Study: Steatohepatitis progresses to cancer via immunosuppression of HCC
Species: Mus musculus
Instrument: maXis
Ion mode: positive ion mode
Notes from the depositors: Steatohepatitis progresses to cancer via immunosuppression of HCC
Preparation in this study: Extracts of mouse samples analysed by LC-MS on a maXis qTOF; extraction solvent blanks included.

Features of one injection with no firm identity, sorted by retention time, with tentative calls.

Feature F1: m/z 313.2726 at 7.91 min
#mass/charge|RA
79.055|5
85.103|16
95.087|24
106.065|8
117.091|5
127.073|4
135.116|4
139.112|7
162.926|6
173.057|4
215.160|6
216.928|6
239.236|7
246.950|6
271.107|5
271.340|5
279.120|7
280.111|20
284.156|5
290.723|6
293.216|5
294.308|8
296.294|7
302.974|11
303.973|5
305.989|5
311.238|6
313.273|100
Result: Ion formula probably C19H37O3+. The call may need more than this one scan.

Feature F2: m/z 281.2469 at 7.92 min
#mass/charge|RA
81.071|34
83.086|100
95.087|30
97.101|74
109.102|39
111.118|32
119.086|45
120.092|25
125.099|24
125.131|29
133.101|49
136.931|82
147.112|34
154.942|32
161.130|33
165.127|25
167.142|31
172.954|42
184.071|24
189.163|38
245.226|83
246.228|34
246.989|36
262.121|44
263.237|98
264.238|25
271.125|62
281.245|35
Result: The ion is C18H33O2+.

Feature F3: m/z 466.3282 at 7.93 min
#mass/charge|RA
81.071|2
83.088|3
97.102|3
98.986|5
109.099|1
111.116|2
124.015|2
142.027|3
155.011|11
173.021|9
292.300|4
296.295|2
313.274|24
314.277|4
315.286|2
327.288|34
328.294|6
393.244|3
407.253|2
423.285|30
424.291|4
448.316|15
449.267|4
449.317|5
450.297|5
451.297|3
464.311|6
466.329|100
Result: The ion is C23H49NO6P+. A better scan would help confirm this.
